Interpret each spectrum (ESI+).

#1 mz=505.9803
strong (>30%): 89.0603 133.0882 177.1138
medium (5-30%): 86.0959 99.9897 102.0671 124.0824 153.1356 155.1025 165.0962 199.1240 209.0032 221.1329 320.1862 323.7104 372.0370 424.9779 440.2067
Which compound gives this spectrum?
By mass alone: 89.0603 C4H9O2+, 86.0959 C5H12N+. No formula scored well. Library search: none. Elutes at 3.7 min.

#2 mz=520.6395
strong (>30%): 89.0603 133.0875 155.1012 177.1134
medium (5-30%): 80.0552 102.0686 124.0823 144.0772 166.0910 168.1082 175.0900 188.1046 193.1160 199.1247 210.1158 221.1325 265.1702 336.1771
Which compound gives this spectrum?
By mass alone: 89.0603 C4H9O2+. No formula scored well. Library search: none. Elutes at 3.7 min.

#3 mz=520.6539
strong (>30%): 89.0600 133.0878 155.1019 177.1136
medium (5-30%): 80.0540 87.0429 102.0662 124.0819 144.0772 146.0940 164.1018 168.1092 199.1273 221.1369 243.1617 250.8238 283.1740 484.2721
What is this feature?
By mass alone: 89.0600 C4H9O2+, 87.0429 C4H7O2+. No formula scored well. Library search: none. Elutes at 3.7 min.

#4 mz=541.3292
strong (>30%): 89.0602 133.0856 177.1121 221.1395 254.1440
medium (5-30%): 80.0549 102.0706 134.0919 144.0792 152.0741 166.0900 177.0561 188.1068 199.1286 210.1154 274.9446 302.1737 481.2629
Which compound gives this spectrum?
By mass alone: 89.0602 C4H9O2+. No formula scored well. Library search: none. Elutes at 3.7 min.

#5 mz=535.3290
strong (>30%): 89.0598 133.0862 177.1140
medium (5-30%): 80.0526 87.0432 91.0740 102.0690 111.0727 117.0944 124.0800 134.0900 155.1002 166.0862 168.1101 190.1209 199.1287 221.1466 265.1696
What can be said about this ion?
By mass alone: 91.0740 C4H11O2+, 89.0598 C4H9O2+, 87.0432 C4H7O2+. No formula scored well. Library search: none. Elutes at 3.8 min.

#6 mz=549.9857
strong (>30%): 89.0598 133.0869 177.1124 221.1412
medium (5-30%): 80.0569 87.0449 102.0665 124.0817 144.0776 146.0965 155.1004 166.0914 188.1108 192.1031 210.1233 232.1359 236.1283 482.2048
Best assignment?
By mass alone: 146.0965 C10H12N+, 89.0598 C4H9O2+, 87.0449 C4H7O2+. No formula scored well. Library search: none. Elutes at 3.8 min.

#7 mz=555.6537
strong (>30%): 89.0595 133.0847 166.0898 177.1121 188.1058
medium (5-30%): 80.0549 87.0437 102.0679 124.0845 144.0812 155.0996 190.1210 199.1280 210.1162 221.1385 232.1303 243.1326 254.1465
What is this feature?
By mass alone: 144.0812 C10H10N+, 89.0595 C4H9O2+, 87.0437 C4H7O2+. No formula scored well. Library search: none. Elutes at 3.8 min.

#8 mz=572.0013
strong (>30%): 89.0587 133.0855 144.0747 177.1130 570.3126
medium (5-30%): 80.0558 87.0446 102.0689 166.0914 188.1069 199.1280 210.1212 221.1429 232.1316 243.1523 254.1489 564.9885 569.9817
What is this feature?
By mass alone: 89.0587 C4H9O2+, 87.0446 C4H7O2+. No formula scored well. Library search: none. Elutes at 3.8 min.

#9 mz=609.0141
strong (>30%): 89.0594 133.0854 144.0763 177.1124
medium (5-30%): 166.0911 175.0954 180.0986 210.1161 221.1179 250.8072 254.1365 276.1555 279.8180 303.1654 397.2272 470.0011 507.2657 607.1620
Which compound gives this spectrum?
By mass alone: 89.0594 C4H9O2+. No formula scored well. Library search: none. Elutes at 3.8 min.

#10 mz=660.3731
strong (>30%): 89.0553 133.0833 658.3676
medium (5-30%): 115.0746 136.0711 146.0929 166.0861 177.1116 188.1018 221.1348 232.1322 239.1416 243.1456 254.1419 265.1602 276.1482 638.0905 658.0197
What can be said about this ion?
Best ion formula, uncertain: C32H50N7O8+. The call may need more than this one scan. Elutes at 3.9 min.
Peak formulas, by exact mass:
276.1482 = C18H18N3+
243.1456 = C10H19N4O3+
239.1416 = C17H19O+
232.1322 = C14H18NO2+
221.1348 = C6H17N6O3+
188.1018 = C7H14N3O3+
166.0861 = C9H12NO2+
146.0929 = C5H12N3O2+
136.0711 = C3H10N3O3+
115.0746 = C6H11O2+

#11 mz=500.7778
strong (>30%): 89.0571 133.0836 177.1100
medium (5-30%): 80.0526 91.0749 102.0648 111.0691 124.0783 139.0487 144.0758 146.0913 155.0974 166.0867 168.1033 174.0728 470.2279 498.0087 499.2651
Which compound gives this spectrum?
By mass alone: 146.0913 C5H12N3O2+, 102.0648 C3H8N3O+, 91.0749 C4H11O2+. No formula scored well. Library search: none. Elutes at 3.9 min.

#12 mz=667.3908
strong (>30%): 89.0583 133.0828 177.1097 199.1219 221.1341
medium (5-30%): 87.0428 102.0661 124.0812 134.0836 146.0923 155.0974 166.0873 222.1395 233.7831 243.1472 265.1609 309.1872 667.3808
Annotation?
By mass alone: 89.0583 C4H9O2+, 87.0428 C4H7O2+. No formula scored well. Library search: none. Elutes at 3.9 min.

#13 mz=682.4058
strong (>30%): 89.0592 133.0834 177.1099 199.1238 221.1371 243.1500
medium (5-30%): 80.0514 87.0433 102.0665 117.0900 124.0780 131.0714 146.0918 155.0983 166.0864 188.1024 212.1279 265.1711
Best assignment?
By mass alone: 89.0592 C4H9O2+, 87.0433 C4H7O2+. No formula scored well. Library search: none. Elutes at 3.9 min.

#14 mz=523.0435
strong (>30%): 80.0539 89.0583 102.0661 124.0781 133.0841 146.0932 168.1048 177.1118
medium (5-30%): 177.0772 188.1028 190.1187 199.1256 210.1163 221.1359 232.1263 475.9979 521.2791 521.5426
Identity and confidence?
By mass alone: 89.0583 C4H9O2+. No formula scored well. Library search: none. Elutes at 3.9 min.

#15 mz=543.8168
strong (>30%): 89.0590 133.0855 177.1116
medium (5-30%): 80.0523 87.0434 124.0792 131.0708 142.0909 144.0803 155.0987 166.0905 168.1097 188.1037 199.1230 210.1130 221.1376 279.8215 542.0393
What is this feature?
By mass alone: 144.0803 C10H10N+, 89.0590 C4H9O2+, 87.0434 C4H7O2+. No formula scored well. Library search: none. Elutes at 4.0 min.

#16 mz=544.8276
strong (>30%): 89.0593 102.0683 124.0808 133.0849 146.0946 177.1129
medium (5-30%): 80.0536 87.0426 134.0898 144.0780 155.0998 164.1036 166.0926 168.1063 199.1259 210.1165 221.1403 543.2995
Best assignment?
By mass alone: 89.0593 C4H9O2+, 87.0426 C4H7O2+. No formula scored well. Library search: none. Elutes at 4.0 min.

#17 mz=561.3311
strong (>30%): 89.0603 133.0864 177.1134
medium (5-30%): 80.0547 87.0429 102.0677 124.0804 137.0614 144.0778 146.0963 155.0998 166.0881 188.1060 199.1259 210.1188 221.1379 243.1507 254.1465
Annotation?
By mass alone: 146.0963 C10H12N+, 89.0603 C4H9O2+, 87.0429 C4H7O2+. No formula scored well. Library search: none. Elutes at 4.0 min.

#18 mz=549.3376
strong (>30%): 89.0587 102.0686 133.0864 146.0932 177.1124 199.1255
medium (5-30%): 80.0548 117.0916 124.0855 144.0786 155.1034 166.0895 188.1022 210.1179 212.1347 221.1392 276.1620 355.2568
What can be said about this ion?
By mass alone: 117.0916 C6H13O2+, 89.0587 C4H9O2+. No formula scored well. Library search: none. Elutes at 4.0 min.

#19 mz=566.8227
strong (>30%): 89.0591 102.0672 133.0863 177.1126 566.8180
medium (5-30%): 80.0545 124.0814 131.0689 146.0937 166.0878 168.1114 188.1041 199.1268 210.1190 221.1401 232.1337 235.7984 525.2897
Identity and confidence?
By mass alone: 89.0591 C4H9O2+. No formula scored well. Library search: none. Elutes at 4.0 min.

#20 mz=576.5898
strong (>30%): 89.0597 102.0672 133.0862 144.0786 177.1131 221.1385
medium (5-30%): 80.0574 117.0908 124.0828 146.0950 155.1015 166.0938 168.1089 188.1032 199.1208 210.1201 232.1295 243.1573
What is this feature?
By mass alone: 89.0597 C4H9O2+. No formula scored well. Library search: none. Elutes at 4.0 min.

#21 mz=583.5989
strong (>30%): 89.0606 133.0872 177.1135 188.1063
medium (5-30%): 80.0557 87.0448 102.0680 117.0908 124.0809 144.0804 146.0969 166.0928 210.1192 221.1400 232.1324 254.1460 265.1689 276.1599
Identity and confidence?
By mass alone: 146.0969 C10H12N+, 144.0804 C10H10N+, 89.0606 C4H9O2+, 87.0448 C4H7O2+. No formula scored well. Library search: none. Elutes at 4.0 min.

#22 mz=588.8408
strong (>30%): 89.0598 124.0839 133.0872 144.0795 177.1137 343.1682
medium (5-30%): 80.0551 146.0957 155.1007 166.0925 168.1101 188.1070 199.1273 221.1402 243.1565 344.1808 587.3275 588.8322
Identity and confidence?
By mass alone: 146.0957 C10H12N+, 89.0598 C4H9O2+. No formula scored well. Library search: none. Elutes at 4.0 min.

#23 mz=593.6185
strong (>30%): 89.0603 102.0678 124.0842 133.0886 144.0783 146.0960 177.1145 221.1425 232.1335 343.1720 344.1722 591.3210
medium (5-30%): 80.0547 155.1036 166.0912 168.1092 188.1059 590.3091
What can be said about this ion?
By mass alone: 146.0960 C10H12N+, 89.0603 C4H9O2+. No formula scored well. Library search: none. Elutes at 4.0 min.

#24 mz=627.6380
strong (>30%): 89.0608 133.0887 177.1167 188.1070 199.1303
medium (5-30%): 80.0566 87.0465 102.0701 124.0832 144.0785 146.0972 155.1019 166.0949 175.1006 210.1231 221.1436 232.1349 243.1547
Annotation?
By mass alone: 146.0972 C10H12N+. No formula scored well. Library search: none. Elutes at 4.1 min.

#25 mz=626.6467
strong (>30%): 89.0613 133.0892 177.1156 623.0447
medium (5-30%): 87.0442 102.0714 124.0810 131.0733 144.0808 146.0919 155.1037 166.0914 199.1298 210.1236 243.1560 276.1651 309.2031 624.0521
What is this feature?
By mass alone: 144.0808 C10H10N+, 87.0442 C4H7O2+. No formula scored well. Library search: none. Elutes at 4.1 min.

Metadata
Species: Homo sapiens
Acquired on: impact
Preparation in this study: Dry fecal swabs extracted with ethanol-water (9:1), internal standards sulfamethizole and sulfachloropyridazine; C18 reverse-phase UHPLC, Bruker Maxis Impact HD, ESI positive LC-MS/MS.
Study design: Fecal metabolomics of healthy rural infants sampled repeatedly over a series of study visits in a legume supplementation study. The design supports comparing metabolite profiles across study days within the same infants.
Extract: ethanol-water (9:1)
Clinical group: healthy
Time: day 6
Method: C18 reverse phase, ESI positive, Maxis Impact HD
Material: feces
Title: Malawi Legume Study
